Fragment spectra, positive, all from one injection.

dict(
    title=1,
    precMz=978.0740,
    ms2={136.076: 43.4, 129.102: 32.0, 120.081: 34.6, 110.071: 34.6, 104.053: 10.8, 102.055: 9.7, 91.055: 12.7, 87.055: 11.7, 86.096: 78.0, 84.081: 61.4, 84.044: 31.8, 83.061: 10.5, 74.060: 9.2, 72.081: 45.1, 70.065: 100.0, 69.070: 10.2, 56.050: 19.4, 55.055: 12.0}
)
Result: Fragments with one fitting formula: 110.071 C5H8N3+, 102.055 C4H8NO2+, 91.055 C7H7+, 87.055 C3H7N2O+, 86.096 C5H12N+, 84.081 C5H10N+, 84.044 C4H6NO+, 83.061 C4H7N2+, 74.060 C3H8NO+, 72.081 C4H10N+, 70.065 C4H8N+, 69.070 C5H9+, 56.050 C3H6N+, 55.055 C4H7+. Commonly read as 110.071 (histidine immonium), 86.096 (leucine or isoleucine immonium), 84.081 (lysine or pipecolate immonium), though other structures fit. No confident formula. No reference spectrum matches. Observed at 5.6 min.

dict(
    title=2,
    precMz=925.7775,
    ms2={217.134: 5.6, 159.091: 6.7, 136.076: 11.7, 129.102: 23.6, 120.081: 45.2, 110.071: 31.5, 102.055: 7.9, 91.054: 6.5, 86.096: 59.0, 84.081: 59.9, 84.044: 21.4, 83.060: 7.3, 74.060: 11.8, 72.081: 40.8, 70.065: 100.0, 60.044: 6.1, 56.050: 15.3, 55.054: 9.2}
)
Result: Fragments with one fitting formula: 159.091 C10H11N2+, 110.071 C5H8N3+, 102.055 C4H8NO2+, 91.054 C7H7+, 86.096 C5H12N+, 84.081 C5H10N+, 84.044 C4H6NO+, 83.060 C4H7N2+, 74.060 C3H8NO+, 72.081 C4H10N+, 70.065 C4H8N+, 60.044 C2H6NO+, 56.050 C3H6N+, 55.054 C4H7+. Commonly read as 110.071 (histidine immonium), 86.096 (leucine or isoleucine immonium), 84.081 (lysine or pipecolate immonium), though other structures fit. No confident formula. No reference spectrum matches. Observed at 5.6 min.

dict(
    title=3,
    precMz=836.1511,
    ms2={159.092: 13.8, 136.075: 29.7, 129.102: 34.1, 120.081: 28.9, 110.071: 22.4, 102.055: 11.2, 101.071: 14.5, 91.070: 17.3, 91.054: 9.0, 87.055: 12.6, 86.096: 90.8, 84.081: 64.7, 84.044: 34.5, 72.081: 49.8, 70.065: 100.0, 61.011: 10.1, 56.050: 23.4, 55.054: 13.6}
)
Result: Fragments with one fitting formula: 159.092 C10H11N2+, 102.055 C4H8NO2+, 101.071 C4H9N2O+, 91.054 C7H7+, 87.055 C3H7N2O+, 86.096 C5H12N+, 84.081 C5H10N+, 84.044 C4H6NO+, 72.081 C4H10N+, 70.065 C4H8N+, 56.050 C3H6N+, 55.054 C4H7+. Commonly read as 86.096 (leucine or isoleucine immonium), 84.081 (lysine or pipecolate immonium), 84.044 (glutamate or glutamine fragment), though other structures fit. No confident formula. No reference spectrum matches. Observed at 5.6 min.

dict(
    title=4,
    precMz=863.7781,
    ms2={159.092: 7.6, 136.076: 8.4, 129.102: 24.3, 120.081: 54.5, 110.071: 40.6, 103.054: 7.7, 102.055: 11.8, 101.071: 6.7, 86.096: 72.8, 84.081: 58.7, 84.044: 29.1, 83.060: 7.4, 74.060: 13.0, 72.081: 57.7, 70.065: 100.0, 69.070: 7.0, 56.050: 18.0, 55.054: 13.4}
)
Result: Fragments with one fitting formula: 159.092 C10H11N2+, 110.071 C5H8N3+, 103.054 C8H7+, 102.055 C4H8NO2+, 101.071 C4H9N2O+, 86.096 C5H12N+, 84.081 C5H10N+, 84.044 C4H6NO+, 83.060 C4H7N2+, 74.060 C3H8NO+, 72.081 C4H10N+, 70.065 C4H8N+, 69.070 C5H9+, 56.050 C3H6N+, 55.054 C4H7+. Commonly read as 110.071 (histidine immonium), 86.096 (leucine or isoleucine immonium), 84.081 (lysine or pipecolate immonium), though other structures fit. No confident formula. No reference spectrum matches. Observed at 5.7 min.

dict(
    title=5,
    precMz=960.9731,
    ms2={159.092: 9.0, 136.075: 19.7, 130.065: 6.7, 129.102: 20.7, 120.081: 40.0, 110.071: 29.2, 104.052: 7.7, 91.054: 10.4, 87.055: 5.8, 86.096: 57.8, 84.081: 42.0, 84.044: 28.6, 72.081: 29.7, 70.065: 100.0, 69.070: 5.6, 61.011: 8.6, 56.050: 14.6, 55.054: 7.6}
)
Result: Fragments with one fitting formula: 159.092 C10H11N2+, 130.065 C9H8N+, 110.071 C5H8N3+, 91.054 C7H7+, 87.055 C3H7N2O+, 86.096 C5H12N+, 84.081 C5H10N+, 84.044 C4H6NO+, 72.081 C4H10N+, 70.065 C4H8N+, 69.070 C5H9+, 56.050 C3H6N+, 55.054 C4H7+. Commonly read as 110.071 (histidine immonium), 86.096 (leucine or isoleucine immonium), 84.081 (lysine or pipecolate immonium), though other structures fit. No confident formula. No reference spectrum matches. Observed at 5.6 min.

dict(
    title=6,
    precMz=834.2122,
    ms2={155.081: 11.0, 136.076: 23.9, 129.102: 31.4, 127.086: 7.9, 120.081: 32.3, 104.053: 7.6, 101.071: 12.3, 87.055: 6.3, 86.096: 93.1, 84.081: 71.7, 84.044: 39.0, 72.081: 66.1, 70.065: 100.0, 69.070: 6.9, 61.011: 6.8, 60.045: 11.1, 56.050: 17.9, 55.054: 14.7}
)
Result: Fragments with one fitting formula: 155.081 C7H11N2O2+, 127.086 C6H11N2O+, 101.071 C4H9N2O+, 87.055 C3H7N2O+, 86.096 C5H12N+, 84.081 C5H10N+, 84.044 C4H6NO+, 72.081 C4H10N+, 70.065 C4H8N+, 69.070 C5H9+, 60.045 C2H6NO+, 56.050 C3H6N+, 55.054 C4H7+. Commonly read as 86.096 (leucine or isoleucine immonium), 84.081 (lysine or pipecolate immonium), 84.044 (glutamate or glutamine fragment), though other structures fit. No confident formula. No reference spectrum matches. Observed at 5.5 min.

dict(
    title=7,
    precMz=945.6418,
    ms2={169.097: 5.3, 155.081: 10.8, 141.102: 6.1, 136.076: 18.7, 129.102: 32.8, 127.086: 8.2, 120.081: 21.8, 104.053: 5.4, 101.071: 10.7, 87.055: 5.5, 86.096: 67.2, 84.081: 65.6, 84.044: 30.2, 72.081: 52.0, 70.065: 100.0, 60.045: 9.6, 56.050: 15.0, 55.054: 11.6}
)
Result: Fragments with one fitting formula: 155.081 C7H11N2O2+, 141.102 C7H13N2O+, 127.086 C6H11N2O+, 101.071 C4H9N2O+, 87.055 C3H7N2O+, 86.096 C5H12N+, 84.081 C5H10N+, 84.044 C4H6NO+, 72.081 C4H10N+, 70.065 C4H8N+, 60.045 C2H6NO+, 56.050 C3H6N+, 55.054 C4H7+. Commonly read as 86.096 (leucine or isoleucine immonium), 84.081 (lysine or pipecolate immonium), 84.044 (glutamate or glutamine fragment), though other structures fit. No confident formula. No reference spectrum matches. Observed at 5.5 min.

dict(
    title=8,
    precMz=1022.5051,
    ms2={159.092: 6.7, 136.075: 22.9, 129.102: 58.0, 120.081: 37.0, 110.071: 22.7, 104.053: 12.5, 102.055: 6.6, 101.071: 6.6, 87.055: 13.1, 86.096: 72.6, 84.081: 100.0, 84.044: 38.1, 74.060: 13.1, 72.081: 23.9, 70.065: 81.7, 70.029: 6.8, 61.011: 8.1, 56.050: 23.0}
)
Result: Fragments with one fitting formula: 159.092 C10H11N2+, 110.071 C5H8N3+, 102.055 C4H8NO2+, 101.071 C4H9N2O+, 87.055 C3H7N2O+, 86.096 C5H12N+, 84.081 C5H10N+, 84.044 C4H6NO+, 74.060 C3H8NO+, 72.081 C4H10N+, 70.065 C4H8N+, 70.029 C3H4NO+, 56.050 C3H6N+. Commonly read as 110.071 (histidine immonium), 86.096 (leucine or isoleucine immonium), 84.081 (lysine or pipecolate immonium), though other structures fit. No confident formula. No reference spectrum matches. Observed at 5.7 min.

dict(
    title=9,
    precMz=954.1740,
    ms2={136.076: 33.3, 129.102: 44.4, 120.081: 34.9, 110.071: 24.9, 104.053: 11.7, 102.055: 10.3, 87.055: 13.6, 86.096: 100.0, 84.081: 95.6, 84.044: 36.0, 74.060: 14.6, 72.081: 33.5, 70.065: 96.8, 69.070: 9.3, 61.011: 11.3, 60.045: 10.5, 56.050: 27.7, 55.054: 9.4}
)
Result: Fragments with one fitting formula: 110.071 C5H8N3+, 102.055 C4H8NO2+, 87.055 C3H7N2O+, 86.096 C5H12N+, 84.081 C5H10N+, 84.044 C4H6NO+, 74.060 C3H8NO+, 72.081 C4H10N+, 70.065 C4H8N+, 69.070 C5H9+, 60.045 C2H6NO+, 56.050 C3H6N+, 55.054 C4H7+. Commonly read as 110.071 (histidine immonium), 86.096 (leucine or isoleucine immonium), 84.081 (lysine or pipecolate immonium), though other structures fit. No confident formula. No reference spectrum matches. Observed at 5.5 min.

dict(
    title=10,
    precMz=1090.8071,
    ms2={212.102: (5.3, "C9H14N3O3+"), 169.097: (5.5, "C8H13N2O2+"), 155.081: (12.4, "C7H11N2O2+"), 141.103: (5.4, "C7H13N2O+"), 136.076: 18.2, 129.102: 37.6, 127.086: (6.5, "C6H11N2O+"), 120.081: 21.6, 110.071: (6.9, "C5H8N3+"), 101.071: (13.5, "C4H9N2O+"), 86.096: (60.1, "C5H12N+"), 84.081: (62.1, "C5H10N+"), 84.044: (26.2, "C4H6NO+"), 72.081: (41.4, "C4H10N+"), 70.065: (100.0, "C4H8N+"), 60.044: (9.2, "C2H6NO+"), 56.050: (12.6, "C3H6N+"), 55.054: (8.2, "C4H7+")}
)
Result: Tentative composition C59H108N7O11+. Estimated probability 0.56. Observed at 5.5 min.

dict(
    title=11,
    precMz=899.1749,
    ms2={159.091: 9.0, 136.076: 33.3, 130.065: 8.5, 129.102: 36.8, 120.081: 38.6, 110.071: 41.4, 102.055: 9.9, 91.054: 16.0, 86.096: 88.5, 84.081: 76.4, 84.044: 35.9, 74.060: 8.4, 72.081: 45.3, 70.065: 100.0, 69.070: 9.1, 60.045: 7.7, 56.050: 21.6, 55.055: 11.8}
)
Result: Fragments with one fitting formula: 159.091 C10H11N2+, 130.065 C9H8N+, 110.071 C5H8N3+, 102.055 C4H8NO2+, 91.054 C7H7+, 86.096 C5H12N+, 84.081 C5H10N+, 84.044 C4H6NO+, 74.060 C3H8NO+, 72.081 C4H10N+, 70.065 C4H8N+, 69.070 C5H9+, 60.045 C2H6NO+, 56.050 C3H6N+, 55.055 C4H7+. Commonly read as 110.071 (histidine immonium), 91.054 (benzyl or tropylium), 86.096 (leucine or isoleucine immonium), though other structures fit. No confident formula. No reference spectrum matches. Observed at 5.7 min.

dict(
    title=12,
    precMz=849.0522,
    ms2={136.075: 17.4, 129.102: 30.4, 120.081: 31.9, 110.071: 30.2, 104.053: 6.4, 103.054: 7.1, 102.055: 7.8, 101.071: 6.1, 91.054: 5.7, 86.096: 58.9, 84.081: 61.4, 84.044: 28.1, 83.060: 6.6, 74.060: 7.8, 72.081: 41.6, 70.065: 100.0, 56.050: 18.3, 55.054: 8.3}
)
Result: Fragments with one fitting formula: 110.071 C5H8N3+, 103.054 C8H7+, 102.055 C4H8NO2+, 101.071 C4H9N2O+, 91.054 C7H7+, 86.096 C5H12N+, 84.081 C5H10N+, 84.044 C4H6NO+, 83.060 C4H7N2+, 74.060 C3H8NO+, 72.081 C4H10N+, 70.065 C4H8N+, 56.050 C3H6N+, 55.054 C4H7+. Commonly read as 110.071 (histidine immonium), 86.096 (leucine or isoleucine immonium), 84.081 (lysine or pipecolate immonium), though other structures fit. No confident formula. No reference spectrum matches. Observed at 5.5 min.

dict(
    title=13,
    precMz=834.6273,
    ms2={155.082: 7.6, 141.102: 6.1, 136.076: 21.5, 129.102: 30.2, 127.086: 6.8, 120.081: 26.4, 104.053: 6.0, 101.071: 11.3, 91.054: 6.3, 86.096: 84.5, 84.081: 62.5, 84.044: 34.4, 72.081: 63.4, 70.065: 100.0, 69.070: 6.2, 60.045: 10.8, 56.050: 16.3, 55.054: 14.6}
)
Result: Fragments with one fitting formula: 155.082 C7H11N2O2+, 141.102 C7H13N2O+, 127.086 C6H11N2O+, 101.071 C4H9N2O+, 91.054 C7H7+, 86.096 C5H12N+, 84.081 C5H10N+, 84.044 C4H6NO+, 72.081 C4H10N+, 70.065 C4H8N+, 69.070 C5H9+, 60.045 C2H6NO+, 56.050 C3H6N+, 55.054 C4H7+. Commonly read as 86.096 (leucine or isoleucine immonium), 84.081 (lysine or pipecolate immonium), 84.044 (glutamate or glutamine fragment), though other structures fit. No confident formula. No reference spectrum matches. Observed at 5.5 min.

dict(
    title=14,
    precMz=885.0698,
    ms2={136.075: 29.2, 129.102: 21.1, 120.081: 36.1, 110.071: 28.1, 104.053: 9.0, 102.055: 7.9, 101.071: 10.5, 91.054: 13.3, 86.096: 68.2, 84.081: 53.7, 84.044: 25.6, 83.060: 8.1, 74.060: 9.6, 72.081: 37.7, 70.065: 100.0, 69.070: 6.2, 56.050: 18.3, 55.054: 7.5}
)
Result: Fragments with one fitting formula: 110.071 C5H8N3+, 102.055 C4H8NO2+, 101.071 C4H9N2O+, 91.054 C7H7+, 86.096 C5H12N+, 84.081 C5H10N+, 84.044 C4H6NO+, 83.060 C4H7N2+, 74.060 C3H8NO+, 72.081 C4H10N+, 70.065 C4H8N+, 69.070 C5H9+, 56.050 C3H6N+, 55.054 C4H7+. Commonly read as 110.071 (histidine immonium), 86.096 (leucine or isoleucine immonium), 84.081 (lysine or pipecolate immonium), though other structures fit. No confident formula. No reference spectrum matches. Observed at 5.6 min.

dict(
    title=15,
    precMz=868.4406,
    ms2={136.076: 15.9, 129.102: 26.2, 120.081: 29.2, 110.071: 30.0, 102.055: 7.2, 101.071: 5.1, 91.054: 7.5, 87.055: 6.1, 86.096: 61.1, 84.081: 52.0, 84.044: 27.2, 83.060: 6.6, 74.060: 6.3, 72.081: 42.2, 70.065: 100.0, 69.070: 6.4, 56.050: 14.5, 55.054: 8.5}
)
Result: Fragments with one fitting formula: 110.071 C5H8N3+, 102.055 C4H8NO2+, 101.071 C4H9N2O+, 91.054 C7H7+, 87.055 C3H7N2O+, 86.096 C5H12N+, 84.081 C5H10N+, 84.044 C4H6NO+, 83.060 C4H7N2+, 74.060 C3H8NO+, 72.081 C4H10N+, 70.065 C4H8N+, 69.070 C5H9+, 56.050 C3H6N+, 55.054 C4H7+. Commonly read as 110.071 (histidine immonium), 86.096 (leucine or isoleucine immonium), 84.081 (lysine or pipecolate immonium), though other structures fit. No confident formula. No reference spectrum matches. Observed at 5.6 min.

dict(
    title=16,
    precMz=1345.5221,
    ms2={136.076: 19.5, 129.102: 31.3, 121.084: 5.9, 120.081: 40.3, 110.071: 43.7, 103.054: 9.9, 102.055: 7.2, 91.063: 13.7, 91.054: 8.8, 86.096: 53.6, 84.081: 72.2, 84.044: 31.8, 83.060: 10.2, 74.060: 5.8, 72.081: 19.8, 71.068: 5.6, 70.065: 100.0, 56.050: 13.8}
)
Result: Fragments with one fitting formula: 110.071 C5H8N3+, 103.054 C8H7+, 102.055 C4H8NO2+, 91.054 C7H7+, 86.096 C5H12N+, 84.081 C5H10N+, 84.044 C4H6NO+, 83.060 C4H7N2+, 74.060 C3H8NO+, 72.081 C4H10N+, 70.065 C4H8N+, 56.050 C3H6N+. Commonly read as 110.071 (histidine immonium), 86.096 (leucine or isoleucine immonium), 84.081 (lysine or pipecolate immonium), though other structures fit. No confident formula. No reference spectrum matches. Observed at 5.6 min.

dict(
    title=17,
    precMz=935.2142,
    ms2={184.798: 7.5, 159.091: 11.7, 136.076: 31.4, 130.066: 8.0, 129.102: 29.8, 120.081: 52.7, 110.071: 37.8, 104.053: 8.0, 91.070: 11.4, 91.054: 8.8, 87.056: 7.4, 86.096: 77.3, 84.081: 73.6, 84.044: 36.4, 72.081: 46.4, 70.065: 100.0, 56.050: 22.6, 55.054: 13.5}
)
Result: Fragments with one fitting formula: 159.091 C10H11N2+, 130.066 C9H8N+, 110.071 C5H8N3+, 91.054 C7H7+, 87.056 C3H7N2O+, 86.096 C5H12N+, 84.081 C5H10N+, 84.044 C4H6NO+, 72.081 C4H10N+, 70.065 C4H8N+, 56.050 C3H6N+, 55.054 C4H7+. Commonly read as 110.071 (histidine immonium), 86.096 (leucine or isoleucine immonium), 84.081 (lysine or pipecolate immonium), though other structures fit. No confident formula. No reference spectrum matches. Observed at 5.6 min.

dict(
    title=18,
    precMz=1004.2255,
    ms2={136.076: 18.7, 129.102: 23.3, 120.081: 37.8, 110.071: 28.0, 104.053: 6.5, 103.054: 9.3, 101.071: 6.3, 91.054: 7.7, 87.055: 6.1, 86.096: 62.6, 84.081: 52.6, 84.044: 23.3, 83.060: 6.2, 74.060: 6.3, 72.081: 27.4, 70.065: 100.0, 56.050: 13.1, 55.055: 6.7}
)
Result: Fragments with one fitting formula: 110.071 C5H8N3+, 103.054 C8H7+, 101.071 C4H9N2O+, 91.054 C7H7+, 87.055 C3H7N2O+, 86.096 C5H12N+, 84.081 C5H10N+, 84.044 C4H6NO+, 83.060 C4H7N2+, 74.060 C3H8NO+, 72.081 C4H10N+, 70.065 C4H8N+, 56.050 C3H6N+, 55.055 C4H7+. Commonly read as 110.071 (histidine immonium), 86.096 (leucine or isoleucine immonium), 84.081 (lysine or pipecolate immonium), though other structures fit. No confident formula. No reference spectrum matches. Observed at 5.6 min.

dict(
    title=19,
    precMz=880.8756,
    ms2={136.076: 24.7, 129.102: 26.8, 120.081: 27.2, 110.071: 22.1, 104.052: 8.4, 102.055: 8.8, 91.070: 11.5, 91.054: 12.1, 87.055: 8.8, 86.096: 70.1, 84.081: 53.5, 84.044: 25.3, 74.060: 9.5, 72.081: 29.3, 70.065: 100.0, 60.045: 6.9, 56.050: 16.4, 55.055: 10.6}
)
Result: Fragments with one fitting formula: 110.071 C5H8N3+, 102.055 C4H8NO2+, 91.054 C7H7+, 87.055 C3H7N2O+, 86.096 C5H12N+, 84.081 C5H10N+, 84.044 C4H6NO+, 74.060 C3H8NO+, 72.081 C4H10N+, 70.065 C4H8N+, 60.045 C2H6NO+, 56.050 C3H6N+, 55.055 C4H7+. Commonly read as 110.071 (histidine immonium), 86.096 (leucine or isoleucine immonium), 84.081 (lysine or pipecolate immonium), though other structures fit. No confident formula. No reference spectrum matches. Observed at 5.6 min.

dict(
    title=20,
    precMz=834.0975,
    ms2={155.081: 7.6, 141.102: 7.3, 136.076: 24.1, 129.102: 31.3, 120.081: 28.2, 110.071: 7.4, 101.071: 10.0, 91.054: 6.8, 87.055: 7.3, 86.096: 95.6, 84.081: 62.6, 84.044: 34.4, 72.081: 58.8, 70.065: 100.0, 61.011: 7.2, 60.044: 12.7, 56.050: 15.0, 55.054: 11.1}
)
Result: Fragments with one fitting formula: 155.081 C7H11N2O2+, 141.102 C7H13N2O+, 110.071 C5H8N3+, 101.071 C4H9N2O+, 91.054 C7H7+, 87.055 C3H7N2O+, 86.096 C5H12N+, 84.081 C5H10N+, 84.044 C4H6NO+, 72.081 C4H10N+, 70.065 C4H8N+, 60.044 C2H6NO+, 56.050 C3H6N+, 55.054 C4H7+. Commonly read as 86.096 (leucine or isoleucine immonium), 84.081 (lysine or pipecolate immonium), 84.044 (glutamate or glutamine fragment), though other structures fit. No confident formula. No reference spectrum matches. Observed at 5.6 min.

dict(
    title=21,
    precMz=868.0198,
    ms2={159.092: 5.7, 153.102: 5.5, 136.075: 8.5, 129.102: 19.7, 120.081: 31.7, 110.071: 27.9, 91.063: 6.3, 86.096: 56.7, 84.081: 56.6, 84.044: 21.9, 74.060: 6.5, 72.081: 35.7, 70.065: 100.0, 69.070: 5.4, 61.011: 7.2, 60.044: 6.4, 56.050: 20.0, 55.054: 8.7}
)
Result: Fragments with one fitting formula: 159.092 C10H11N2+, 153.102 C8H13N2O+, 110.071 C5H8N3+, 86.096 C5H12N+, 84.081 C5H10N+, 84.044 C4H6NO+, 74.060 C3H8NO+, 72.081 C4H10N+, 70.065 C4H8N+, 69.070 C5H9+, 60.044 C2H6NO+, 56.050 C3H6N+, 55.054 C4H7+. Commonly read as 110.071 (histidine immonium), 86.096 (leucine or isoleucine immonium), 84.081 (lysine or pipecolate immonium), though other structures fit. No confident formula. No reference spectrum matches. Observed at 5.6 min.

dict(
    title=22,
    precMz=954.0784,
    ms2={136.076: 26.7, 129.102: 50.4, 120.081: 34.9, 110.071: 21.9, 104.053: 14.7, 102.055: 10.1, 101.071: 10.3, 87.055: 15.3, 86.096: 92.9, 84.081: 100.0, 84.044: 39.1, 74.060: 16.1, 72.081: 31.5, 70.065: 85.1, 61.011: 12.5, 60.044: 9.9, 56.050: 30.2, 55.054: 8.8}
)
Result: Fragments with one fitting formula: 110.071 C5H8N3+, 102.055 C4H8NO2+, 101.071 C4H9N2O+, 87.055 C3H7N2O+, 86.096 C5H12N+, 84.081 C5H10N+, 84.044 C4H6NO+, 74.060 C3H8NO+, 72.081 C4H10N+, 70.065 C4H8N+, 60.044 C2H6NO+, 56.050 C3H6N+, 55.054 C4H7+. Commonly read as 110.071 (histidine immonium), 86.096 (leucine or isoleucine immonium), 84.081 (lysine or pipecolate immonium), though other structures fit. No confident formula. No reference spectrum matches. Observed at 5.6 min.

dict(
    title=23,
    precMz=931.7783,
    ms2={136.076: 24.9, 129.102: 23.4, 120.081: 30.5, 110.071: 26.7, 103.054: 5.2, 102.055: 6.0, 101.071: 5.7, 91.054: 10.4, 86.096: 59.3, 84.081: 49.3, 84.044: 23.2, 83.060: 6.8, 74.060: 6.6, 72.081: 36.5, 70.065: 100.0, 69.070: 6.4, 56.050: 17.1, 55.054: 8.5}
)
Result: Fragments with one fitting formula: 110.071 C5H8N3+, 103.054 C8H7+, 102.055 C4H8NO2+, 101.071 C4H9N2O+, 91.054 C7H7+, 86.096 C5H12N+, 84.081 C5H10N+, 84.044 C4H6NO+, 83.060 C4H7N2+, 74.060 C3H8NO+, 72.081 C4H10N+, 70.065 C4H8N+, 69.070 C5H9+, 56.050 C3H6N+, 55.054 C4H7+. Commonly read as 110.071 (histidine immonium), 86.096 (leucine or isoleucine immonium), 84.081 (lysine or pipecolate immonium), though other structures fit. No confident formula. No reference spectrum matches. Observed at 5.5 min.

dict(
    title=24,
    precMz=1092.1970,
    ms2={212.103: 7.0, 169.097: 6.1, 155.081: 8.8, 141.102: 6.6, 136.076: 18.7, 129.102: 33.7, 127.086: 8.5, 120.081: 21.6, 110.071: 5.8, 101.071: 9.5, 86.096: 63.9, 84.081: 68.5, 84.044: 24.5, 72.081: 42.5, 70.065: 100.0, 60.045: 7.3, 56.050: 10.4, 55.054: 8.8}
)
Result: Fragments with one fitting formula: 155.081 C7H11N2O2+, 141.102 C7H13N2O+, 127.086 C6H11N2O+, 101.071 C4H9N2O+, 86.096 C5H12N+, 84.081 C5H10N+, 84.044 C4H6NO+, 72.081 C4H10N+, 70.065 C4H8N+, 60.045 C2H6NO+, 56.050 C3H6N+, 55.054 C4H7+. Commonly read as 86.096 (leucine or isoleucine immonium), 84.081 (lysine or pipecolate immonium), 84.044 (glutamate or glutamine fragment), though other structures fit. No confident formula. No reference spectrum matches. Observed at 5.5 min.

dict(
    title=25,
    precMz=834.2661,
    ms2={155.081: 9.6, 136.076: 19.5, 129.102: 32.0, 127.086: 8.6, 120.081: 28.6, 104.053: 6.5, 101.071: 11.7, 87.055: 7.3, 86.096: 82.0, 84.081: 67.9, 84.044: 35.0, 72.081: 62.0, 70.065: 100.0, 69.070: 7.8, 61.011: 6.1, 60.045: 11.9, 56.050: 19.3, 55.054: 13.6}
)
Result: Fragments with one fitting formula: 155.081 C7H11N2O2+, 127.086 C6H11N2O+, 101.071 C4H9N2O+, 87.055 C3H7N2O+, 86.096 C5H12N+, 84.081 C5H10N+, 84.044 C4H6NO+, 72.081 C4H10N+, 70.065 C4H8N+, 69.070 C5H9+, 60.045 C2H6NO+, 56.050 C3H6N+, 55.054 C4H7+. Commonly read as 86.096 (leucine or isoleucine immonium), 84.081 (lysine or pipecolate immonium), 84.044 (glutamate or glutamine fragment), though other structures fit. No confident formula. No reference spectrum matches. Observed at 5.5 min.

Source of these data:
Organism or sample type: Mus musculus
Mass spectrometer: Q Exactive
Run details: material: liver; extract: 70% methanol
Dataset: BAAT knockout mouse metabolome
